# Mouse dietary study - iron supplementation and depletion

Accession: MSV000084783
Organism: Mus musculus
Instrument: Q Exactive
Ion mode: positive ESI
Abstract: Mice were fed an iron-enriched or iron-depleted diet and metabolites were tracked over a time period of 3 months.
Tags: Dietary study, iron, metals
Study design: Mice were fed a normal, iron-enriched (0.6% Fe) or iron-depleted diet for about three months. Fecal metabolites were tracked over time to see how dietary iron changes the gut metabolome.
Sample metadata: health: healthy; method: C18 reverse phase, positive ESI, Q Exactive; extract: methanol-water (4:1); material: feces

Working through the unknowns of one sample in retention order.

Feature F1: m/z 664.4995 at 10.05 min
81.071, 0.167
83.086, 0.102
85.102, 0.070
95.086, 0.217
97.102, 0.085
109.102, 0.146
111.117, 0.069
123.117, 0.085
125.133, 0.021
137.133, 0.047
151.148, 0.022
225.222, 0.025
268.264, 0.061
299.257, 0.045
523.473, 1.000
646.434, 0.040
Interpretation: Candidate ion formulas, none certain: C35H70NO10+ (90% of fragment height). Top candidate: [M+NH4]+ of C35H66O10. If C35H70NO10+: assigned ions: 523.473 C33H63O4+, 268.264 C17H34NO+, 137.133 C10H17+, 123.117 C9H15+, 111.117 C8H15+, 109.102 C8H13+, 97.102 C7H13+, 95.086 C7H11+, 85.102 C6H13+, 83.086 C6H11+, 81.071 C6H9+. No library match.

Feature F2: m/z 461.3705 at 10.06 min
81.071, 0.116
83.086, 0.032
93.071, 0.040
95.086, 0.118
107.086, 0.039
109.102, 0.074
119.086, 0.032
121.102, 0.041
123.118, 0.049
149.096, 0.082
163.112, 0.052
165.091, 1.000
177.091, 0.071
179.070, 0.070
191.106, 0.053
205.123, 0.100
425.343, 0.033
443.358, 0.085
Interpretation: Small ions: 109.102 C8H13+, 95.086 C7H11+, 81.071 C6H9+. Candidate ion formulas, none certain: C23H49N4O5+ (91% of fragment height). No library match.

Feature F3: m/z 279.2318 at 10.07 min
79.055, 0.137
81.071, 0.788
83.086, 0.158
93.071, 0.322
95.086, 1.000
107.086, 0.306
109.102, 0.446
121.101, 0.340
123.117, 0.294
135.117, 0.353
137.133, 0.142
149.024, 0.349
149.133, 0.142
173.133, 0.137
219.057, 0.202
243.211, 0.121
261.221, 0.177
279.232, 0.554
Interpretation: Probably FA 18:3, C18H30O2, as [M+H]+.
Fragment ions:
m/z 279.232 C18H31O2+ (precursor)
m/z 261.221 C18H29O+ (loss of H2O)
m/z 243.211 C18H27+ (loss of 2 H2O)
m/z 149.133 C11H17+ (loss of C7H14O2)
m/z 137.133 C10H17+ (loss of C8H14O2)
m/z 135.117 C10H15+ (loss of C8H16O2)
m/z 123.117 C9H15+ (loss of C9H16O2)
m/z 121.101 C9H13+ (loss of C9H18O2)
m/z 109.102 C8H13+ (loss of C10H18O2)
m/z 107.086 C8H11+ (loss of C10H20O2)
m/z 95.086 C7H11+ (loss of C11H20O2)
m/z 93.071 C7H9+ (loss of C11H22O2)
m/z 83.086 C6H11+ (loss of C12H20O2)
m/z 81.071 C6H9+ (loss of C12H22O2)
m/z 79.055 C6H7+

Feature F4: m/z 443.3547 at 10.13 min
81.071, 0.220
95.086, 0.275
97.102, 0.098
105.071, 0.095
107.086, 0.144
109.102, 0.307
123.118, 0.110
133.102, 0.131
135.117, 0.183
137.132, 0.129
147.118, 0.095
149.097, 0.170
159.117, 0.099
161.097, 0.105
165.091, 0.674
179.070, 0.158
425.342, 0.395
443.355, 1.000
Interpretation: Composition C29H47O3+; not identified further. A better scan would help confirm this.
Fragment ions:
m/z 443.355 C29H47O3+ (precursor)
m/z 425.342 C29H45O2+ (loss of H2O)
m/z 179.070 C10H11O3+
m/z 165.091 C10H13O2+
m/z 161.097 C11H13O+
m/z 159.117 C12H15+
m/z 149.097 C10H13O+
m/z 147.118 C11H15+
m/z 137.132 C10H17+
m/z 135.117 C10H15+
m/z 133.102 C10H13+
m/z 123.118 C9H15+
m/z 109.102 C8H13+
m/z 107.086 C8H11+
m/z 105.071 C8H9+
m/z 97.102 C7H13+
m/z 95.086 C7H11+
m/z 81.071 C6H9+

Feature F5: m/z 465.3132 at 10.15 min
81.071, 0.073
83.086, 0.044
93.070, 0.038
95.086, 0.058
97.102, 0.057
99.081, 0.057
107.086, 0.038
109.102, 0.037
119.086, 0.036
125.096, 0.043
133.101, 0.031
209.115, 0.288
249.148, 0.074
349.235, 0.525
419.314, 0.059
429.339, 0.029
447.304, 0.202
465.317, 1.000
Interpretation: Neutral losses: H2O to 447.304. Small ions: 133.101 C10H13+, 119.086 C9H11+, 109.102 C8H13+, 107.086 C8H11+, 97.102 C7H13+, 95.086 C7H11+, 93.070 C7H9+, 83.086 C6H11+, 81.071 C6H9+. Formula: undetermined. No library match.

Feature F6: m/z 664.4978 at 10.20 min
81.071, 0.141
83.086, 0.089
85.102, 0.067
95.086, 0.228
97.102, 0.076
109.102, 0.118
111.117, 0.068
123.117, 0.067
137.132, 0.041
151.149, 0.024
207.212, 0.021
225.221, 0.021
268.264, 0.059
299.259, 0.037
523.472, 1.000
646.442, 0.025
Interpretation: Small ions: 123.117 C9H15+, 111.117 C8H15+, 109.102 C8H13+, 97.102 C7H13+, 95.086 C7H11+, 85.102 C6H13+, 83.086 C6H11+, 81.071 C6H9+. Candidate ion formulas, none certain: C35H70NO10+ (97% of fragment height). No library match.

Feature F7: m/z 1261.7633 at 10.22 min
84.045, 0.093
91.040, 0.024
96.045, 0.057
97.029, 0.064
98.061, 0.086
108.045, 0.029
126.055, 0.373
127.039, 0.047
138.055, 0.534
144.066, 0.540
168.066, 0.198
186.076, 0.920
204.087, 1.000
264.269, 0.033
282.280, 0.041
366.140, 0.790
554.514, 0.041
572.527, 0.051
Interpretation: Ion formula probably C60H113N2O25+. This ion alone may not settle the call.
Fragment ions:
m/z 366.140 C14H24NO10+
m/z 282.280 C18H36NO+
m/z 204.087 C8H14NO5+
m/z 186.076 C8H12NO4+
m/z 168.066 C8H10NO3+
m/z 144.066 C6H10NO3+
m/z 138.055 C7H8NO2+
m/z 127.039 C6H7O3+
m/z 126.055 C6H8NO2+
m/z 98.061 C5H8NO+
m/z 97.029 C5H5O2+
m/z 96.045 C5H6NO+
m/z 84.045 C4H6NO+

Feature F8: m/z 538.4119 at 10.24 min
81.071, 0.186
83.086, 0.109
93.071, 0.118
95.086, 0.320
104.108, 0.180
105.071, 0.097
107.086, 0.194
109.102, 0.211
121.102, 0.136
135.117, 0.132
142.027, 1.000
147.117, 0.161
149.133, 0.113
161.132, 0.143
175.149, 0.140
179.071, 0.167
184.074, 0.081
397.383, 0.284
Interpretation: Small ions: 161.132 C12H17+, 149.133 C11H17+, 147.117 C11H15+, 135.117 C10H15+, 121.102 C9H13+, 109.102 C8H13+, 107.086 C8H11+, 105.071 C8H9+, 104.108 C5H14NO+, 95.086 C7H11+, 93.071 C7H9+, 83.086 C6H11+, 81.071 C6H9+. Formula: undetermined. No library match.

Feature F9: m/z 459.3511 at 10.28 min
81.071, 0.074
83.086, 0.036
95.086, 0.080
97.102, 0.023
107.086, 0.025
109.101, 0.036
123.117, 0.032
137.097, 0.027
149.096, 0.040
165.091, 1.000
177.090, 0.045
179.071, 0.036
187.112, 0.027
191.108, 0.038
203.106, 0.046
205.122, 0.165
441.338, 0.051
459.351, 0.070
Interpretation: Likely formula C29H46O4 ([M+H]+, ion C29H47O4+).
Fragment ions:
m/z 459.351 C29H47O4+ (precursor)
m/z 441.338 C29H45O3+ (loss of H2O)
m/z 205.122 C13H17O2+
m/z 203.106 C13H15O2+
m/z 165.091 C10H13O2+
m/z 149.096 C10H13O+
m/z 95.086 C7H11+
m/z 81.071 C6H9+
Possible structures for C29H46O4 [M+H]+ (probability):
0.14 CC(=CCCC(C)CCCC(C)CCCC1(C)CCc2c(C)c(O)c(C)c(C)c2O1)C(=O)O (in silico)
0.10 Cc1c(C)c2c(c(C=O)c1O)CCC(C)(C(=O)CCC(C)CCCC(C)CCCC(C)C)O2
0.76 none of these

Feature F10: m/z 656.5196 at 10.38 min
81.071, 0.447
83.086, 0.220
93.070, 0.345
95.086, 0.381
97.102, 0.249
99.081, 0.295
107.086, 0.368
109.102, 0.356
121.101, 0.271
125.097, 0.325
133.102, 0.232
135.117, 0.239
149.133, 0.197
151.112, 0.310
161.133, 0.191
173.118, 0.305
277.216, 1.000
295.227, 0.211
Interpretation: Small ions: 161.133 C12H17+, 149.133 C11H17+, 135.117 C10H15+, 133.102 C10H13+, 121.101 C9H13+, 109.102 C8H13+, 107.086 C8H11+, 99.081 C6H11O+, 97.102 C7H13+, 95.086 C7H11+, 93.070 C7H9+, 83.086 C6H11+, 81.071 C6H9+. Candidate ion formulas, none certain: C36H70N3O7+ (100% of fragment height). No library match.

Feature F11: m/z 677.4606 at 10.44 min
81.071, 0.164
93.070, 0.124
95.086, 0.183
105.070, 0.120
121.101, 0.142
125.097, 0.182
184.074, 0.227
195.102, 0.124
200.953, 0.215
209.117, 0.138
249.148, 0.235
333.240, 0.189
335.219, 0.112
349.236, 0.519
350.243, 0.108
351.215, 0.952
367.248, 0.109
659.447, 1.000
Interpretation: Ion formula probably C37H66NaO9+.
Fragment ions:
m/z 351.215 C18H32NaO5+
m/z 349.236 C19H34NaO4+
m/z 335.219 C18H32NaO4+
m/z 333.240 C19H34NaO3+
m/z 249.148 C13H22NaO3+
m/z 195.102 C11H15O3+
m/z 184.074 C9H12O4+•
m/z 125.097 C8H13O+
m/z 121.101 C9H13+
m/z 105.070 C8H9+
m/z 95.086 C7H11+
m/z 93.070 C7H9+
m/z 81.071 C6H9+

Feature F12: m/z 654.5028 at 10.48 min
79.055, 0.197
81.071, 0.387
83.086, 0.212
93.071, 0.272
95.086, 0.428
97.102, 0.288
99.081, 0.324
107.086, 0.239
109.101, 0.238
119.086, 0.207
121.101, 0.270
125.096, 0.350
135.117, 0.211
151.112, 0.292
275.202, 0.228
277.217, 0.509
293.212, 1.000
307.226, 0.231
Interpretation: Small ions: 135.117 C10H15+, 121.101 C9H13+, 119.086 C9H11+, 109.101 C8H13+, 107.086 C8H11+, 97.102 C7H13+, 95.086 C7H11+, 93.071 C7H9+, 83.086 C6H11+, 81.071 C6H9+, 79.055 C6H7+. Formula: undetermined. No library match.

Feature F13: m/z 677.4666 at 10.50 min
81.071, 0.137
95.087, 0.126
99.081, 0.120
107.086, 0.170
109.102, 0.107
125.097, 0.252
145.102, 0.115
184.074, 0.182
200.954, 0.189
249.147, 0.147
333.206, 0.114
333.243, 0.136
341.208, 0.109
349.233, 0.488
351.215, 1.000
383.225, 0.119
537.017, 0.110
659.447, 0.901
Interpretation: Small ions: 145.102 C11H13+, 125.097 C8H13O+, 109.102 C8H13+, 107.086 C8H11+, 99.081 C6H11O+, 95.087 C7H11+, 81.071 C6H9+. Formula: undetermined. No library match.

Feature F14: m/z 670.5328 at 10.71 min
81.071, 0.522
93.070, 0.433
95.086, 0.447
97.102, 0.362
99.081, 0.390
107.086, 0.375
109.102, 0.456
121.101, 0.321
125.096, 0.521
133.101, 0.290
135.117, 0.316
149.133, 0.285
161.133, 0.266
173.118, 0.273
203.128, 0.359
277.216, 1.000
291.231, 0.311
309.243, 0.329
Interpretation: Small ions: 161.133 C12H17+, 149.133 C11H17+, 135.117 C10H15+, 133.101 C10H13+, 121.101 C9H13+, 109.102 C8H13+, 107.086 C8H11+, 99.081 C6H11O+, 97.102 C7H13+, 95.086 C7H11+, 93.070 C7H9+, 81.071 C6H9+. Formula: undetermined. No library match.

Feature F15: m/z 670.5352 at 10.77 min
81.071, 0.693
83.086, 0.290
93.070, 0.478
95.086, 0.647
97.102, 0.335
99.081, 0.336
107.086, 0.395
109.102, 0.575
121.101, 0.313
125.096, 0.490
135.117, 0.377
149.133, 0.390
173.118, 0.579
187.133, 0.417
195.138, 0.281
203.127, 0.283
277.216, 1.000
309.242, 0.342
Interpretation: Ion formula probably C39H73O8+.

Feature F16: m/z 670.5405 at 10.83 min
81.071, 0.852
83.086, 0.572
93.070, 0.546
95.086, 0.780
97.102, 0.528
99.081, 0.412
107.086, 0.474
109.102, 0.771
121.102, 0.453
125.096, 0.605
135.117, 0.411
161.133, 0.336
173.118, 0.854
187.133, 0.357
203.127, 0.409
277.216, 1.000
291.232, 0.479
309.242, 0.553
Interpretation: Candidate ion formulas, none certain: C42H72NO5+ (96% of fragment height). Top candidate: [M+NH4]+ of C42H68O5. If C42H72NO5+: main product ions: 309.242 C19H33O3+, 291.232 C19H31O2+, 277.216 C18H29O2+, 187.133 C10H19O3+, 173.118 C9H17O3+, 161.133 C12H17+, 135.117 C10H15+, 125.096 C8H13O+, 121.102 C9H13+, 109.102 C8H13+, 107.086 C8H11+, 99.081 C6H11O+, 97.102 C7H13+, 95.086 C7H11+, 93.070 C7H9+, 83.086 C6H11+, 81.071 C6H9+. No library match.

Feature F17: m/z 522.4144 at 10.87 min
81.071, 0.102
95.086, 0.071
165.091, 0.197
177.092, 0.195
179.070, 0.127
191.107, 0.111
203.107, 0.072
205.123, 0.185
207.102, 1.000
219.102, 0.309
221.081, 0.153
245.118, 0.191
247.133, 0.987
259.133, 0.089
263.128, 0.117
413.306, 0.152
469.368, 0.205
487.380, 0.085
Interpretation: Ion formula probably C31H56NO5+. A better scan would help confirm this.
Fragment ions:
m/z 487.380 C31H51O4+ (loss of H2O + NH3)
m/z 469.368 C31H49O3+ (loss of 2 H2O + NH3)
m/z 263.128 C15H19O4+
m/z 259.133 C16H19O3+
m/z 247.133 C15H19O3+
m/z 245.118 C15H17O3+
m/z 221.081 C12H13O4+
m/z 219.102 C13H15O3+
m/z 207.102 C12H15O3+
m/z 205.123 C13H17O2+
m/z 203.107 C13H15O2+
m/z 191.107 C12H15O2+
m/z 177.092 C11H13O2+
m/z 165.091 C10H13O2+
m/z 95.086 C7H11+
m/z 81.071 C6H9+

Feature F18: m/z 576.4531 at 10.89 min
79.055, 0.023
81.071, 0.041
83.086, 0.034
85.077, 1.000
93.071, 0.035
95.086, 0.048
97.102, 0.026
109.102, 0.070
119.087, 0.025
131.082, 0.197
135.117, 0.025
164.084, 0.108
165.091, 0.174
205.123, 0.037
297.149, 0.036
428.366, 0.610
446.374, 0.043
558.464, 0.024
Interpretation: Small ions: 131.082 C5H11N2O2+, 109.102 C8H13+, 85.077 C4H9N2+. Formula: undetermined. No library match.

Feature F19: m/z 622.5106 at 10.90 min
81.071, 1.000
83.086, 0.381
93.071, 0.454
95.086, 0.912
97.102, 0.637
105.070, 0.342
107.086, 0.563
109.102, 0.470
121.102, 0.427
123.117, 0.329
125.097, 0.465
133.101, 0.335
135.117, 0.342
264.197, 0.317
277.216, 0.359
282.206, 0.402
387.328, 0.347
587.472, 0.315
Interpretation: Small ions: 135.117 C10H15+, 133.101 C10H13+, 123.117 C9H15+, 121.102 C9H13+, 109.102 C8H13+, 107.086 C8H11+, 105.070 C8H9+, 97.102 C7H13+, 95.086 C7H11+, 93.071 C7H9+, 83.086 C6H11+, 81.071 C6H9+. Formula: undetermined. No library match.

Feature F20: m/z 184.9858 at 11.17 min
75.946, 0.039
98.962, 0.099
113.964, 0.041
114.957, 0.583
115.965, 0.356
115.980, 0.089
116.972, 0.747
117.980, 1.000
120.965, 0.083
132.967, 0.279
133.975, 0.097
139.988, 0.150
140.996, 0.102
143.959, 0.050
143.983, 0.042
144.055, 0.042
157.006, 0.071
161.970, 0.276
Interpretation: Likely inorganic or metal-containing ion.

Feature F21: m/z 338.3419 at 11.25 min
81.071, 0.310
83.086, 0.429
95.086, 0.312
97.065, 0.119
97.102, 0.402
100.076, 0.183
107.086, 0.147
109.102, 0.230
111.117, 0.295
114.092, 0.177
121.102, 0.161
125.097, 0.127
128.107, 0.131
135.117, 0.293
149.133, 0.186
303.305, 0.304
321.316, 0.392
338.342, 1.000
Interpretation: Likely formula C22H43NO ([M+H]+, ion C22H44NO+). Class: Fatty Acyls.
Fragment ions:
m/z 338.342 C22H44NO+ (precursor)
m/z 321.316 C22H41O+ (loss of NH3)
m/z 303.305 C22H39+ (loss of H2O + NH3)
m/z 149.133 C11H17+ (loss of C11H27NO)
m/z 135.117 C10H15+
m/z 128.107 C7H14NO+
m/z 125.097 C8H13O+
m/z 121.102 C9H13+
m/z 114.092 C6H12NO+
m/z 111.117 C8H15+
m/z 109.102 C8H13+
m/z 107.086 C8H11+
m/z 100.076 C5H10NO+
m/z 97.102 C7H13+
m/z 97.065 C6H9O+
m/z 95.086 C7H11+
m/z 83.086 C6H11+
m/z 81.071 C6H9+

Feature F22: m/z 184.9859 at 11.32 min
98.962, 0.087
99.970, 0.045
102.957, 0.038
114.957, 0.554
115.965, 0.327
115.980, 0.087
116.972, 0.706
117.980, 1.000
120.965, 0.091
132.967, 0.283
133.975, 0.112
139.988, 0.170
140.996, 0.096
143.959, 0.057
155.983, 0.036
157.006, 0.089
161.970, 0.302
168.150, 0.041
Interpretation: Likely inorganic or metal-containing ion.

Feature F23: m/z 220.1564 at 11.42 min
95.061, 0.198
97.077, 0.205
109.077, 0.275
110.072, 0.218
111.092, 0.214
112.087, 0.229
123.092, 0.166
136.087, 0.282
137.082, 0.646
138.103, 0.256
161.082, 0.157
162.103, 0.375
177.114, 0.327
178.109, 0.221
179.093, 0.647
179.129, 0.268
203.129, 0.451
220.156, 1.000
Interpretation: Ion formula probably C11H18N5+.
Fragment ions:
m/z 220.156 C11H18N5+ (precursor)
m/z 203.129 C11H15N4+ (loss of NH3)
m/z 178.109 C8H12N5+ (loss of C3H6)
m/z 162.103 C9H12N3+ (loss of C2H6N2)
m/z 161.082 C8H9N4+ (loss of C3H9N)
m/z 138.103 C7H12N3+ (loss of C4H6N2)
m/z 137.082 C6H9N4+ (loss of C5H9N)
m/z 136.087 C7H10N3+ (loss of C4H8N2)
m/z 123.092 C7H11N2+ (loss of C4H7N3)
m/z 112.087 C5H10N3+ (loss of C6H8N2)
m/z 111.092 C6H11N2+ (loss of C5H7N3)
m/z 110.072 C5H8N3+ (loss of C6H10N2)
m/z 109.077 C6H9N2+ (loss of C5H9N3)
m/z 97.077 C5H9N2+ (loss of C6H9N3)
m/z 95.061 C5H7N2+ (loss of C6H11N3)

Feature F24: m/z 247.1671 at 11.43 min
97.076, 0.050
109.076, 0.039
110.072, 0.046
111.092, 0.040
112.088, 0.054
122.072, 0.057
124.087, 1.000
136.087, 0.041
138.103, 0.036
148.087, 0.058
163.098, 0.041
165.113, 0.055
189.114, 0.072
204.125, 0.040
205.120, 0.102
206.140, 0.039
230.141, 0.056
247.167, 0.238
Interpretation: Ion formula probably C12H19N6+.
Fragment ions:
m/z 247.167 C12H19N6+ (precursor)
m/z 230.141 C12H16N5+ (loss of NH3)
m/z 205.120 C9H13N6+ (loss of C3H6)
m/z 204.125 C10H14N5+ (loss of C2H5N)
m/z 189.114 C10H13N4+ (loss of C2H6N2)
m/z 165.113 C8H13N4+ (loss of C4H6N2)
m/z 163.098 C8H11N4+ (loss of C4H8N2)
m/z 148.087 C8H10N3+ (loss of C4H9N3)
m/z 136.087 C7H10N3+ (loss of C5H9N3)
m/z 124.087 C6H10N3+ (loss of C6H9N3)
m/z 122.072 C6H8N3+ (loss of C6H11N3)
m/z 112.088 C5H10N3+ (loss of C7H9N3)
m/z 110.072 C5H8N3+ (loss of C7H11N3)
m/z 97.076 C5H9N2+ (loss of C7H10N4)

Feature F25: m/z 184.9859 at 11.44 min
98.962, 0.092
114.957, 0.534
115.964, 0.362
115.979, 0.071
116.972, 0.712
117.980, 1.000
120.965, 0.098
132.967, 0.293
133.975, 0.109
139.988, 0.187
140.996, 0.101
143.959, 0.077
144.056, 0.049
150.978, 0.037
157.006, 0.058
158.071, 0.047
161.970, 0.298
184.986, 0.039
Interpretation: Likely inorganic or metal-containing ion.
